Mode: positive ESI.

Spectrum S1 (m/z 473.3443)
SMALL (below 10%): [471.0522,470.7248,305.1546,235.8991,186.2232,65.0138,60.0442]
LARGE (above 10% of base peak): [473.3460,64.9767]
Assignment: Best ion formula, uncertain: C24H50NaO7+. This scan alone may not settle the call. Eluted at 9.3 min.

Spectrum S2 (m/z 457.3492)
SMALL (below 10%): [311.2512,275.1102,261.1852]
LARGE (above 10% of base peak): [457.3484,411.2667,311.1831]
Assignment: Best ion formula, uncertain: C24H50NaO6+. This scan alone may not settle the call. Eluted at 9.2 min.

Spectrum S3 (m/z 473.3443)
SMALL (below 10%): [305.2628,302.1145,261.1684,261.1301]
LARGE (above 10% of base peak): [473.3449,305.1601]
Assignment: Best ion formula, uncertain: C24H50NaO7+. This scan alone may not settle the call. Eluted at 9.4 min.

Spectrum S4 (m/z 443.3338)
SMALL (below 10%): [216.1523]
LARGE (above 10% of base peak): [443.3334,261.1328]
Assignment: Best ion formula, uncertain: C23H48NaO6+. This scan alone may not settle the call. Eluted at 9.2 min.

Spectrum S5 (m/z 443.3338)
SMALL (below 10%): [330.9587,261.2178,261.1795,195.8955]
LARGE (above 10% of base peak): [443.3355 [C23H48NaO6+ (precursor)],261.1314 [C10H22NaO6+]]
Assignment: Best ion formula, uncertain: C23H48NaO6+. Likely class: Organooxygen compounds. Eluted at 9.4 min.
Chance of each structure for C23H48O6 [M+Na]+: 2-[2-[2-[2-(2-tridecoxyethoxy)ethoxy]ethoxy]ethoxy]ethanol, CCCCCCCCCCCCCOCCOCCOCCOCCOCCO (0.18); CC(C)CCCCCCCCCCOCCOCCOCCOCCOCCO (0.06); other (0.76)

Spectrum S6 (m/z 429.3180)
SMALL (below 10%): [383.3516,350.7168,254.7861,132.9876,120.9593]
LARGE (above 10% of base peak): [429.3176 [C22H46NaO6+ (precursor)],383.2776 [C20H40NaO5+]]
Assignment: Best ion formula, uncertain: C22H46NaO6+. This scan alone may not settle the call. Eluted at 9.4 min.

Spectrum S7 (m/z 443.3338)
SMALL (below 10%): [340.3971,261.1920]
LARGE (above 10% of base peak): [443.3361 [C23H48NaO6+ (precursor)],261.1288 [C10H22NaO6+],260.1465]
Assignment: Best ion formula, uncertain: C23H48NaO6+. Likely class: Organooxygen compounds. Eluted at 9.1 min.
Chance of each structure for C23H48O6 [M+Na]+: 2-[2-[2-[2-(2-tridecoxyethoxy)ethoxy]ethoxy]ethoxy]ethanol, CCCCCCCCCCCCCOCCOCCOCCOCCOCCO (0.18); CC(C)CCCCCCCCCCOCCOCCOCCOCCOCCO (0.04); other (0.78)

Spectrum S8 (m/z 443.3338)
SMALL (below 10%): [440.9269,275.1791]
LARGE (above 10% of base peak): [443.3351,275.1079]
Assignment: Best ion formula, uncertain: C23H48NaO6+. This scan alone may not settle the call. Eluted at 9.3 min.

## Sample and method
Species: Thapsia garganica
Preparation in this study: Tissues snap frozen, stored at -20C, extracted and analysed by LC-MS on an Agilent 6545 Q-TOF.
Data set: Thapsia Chemical Defense
Repository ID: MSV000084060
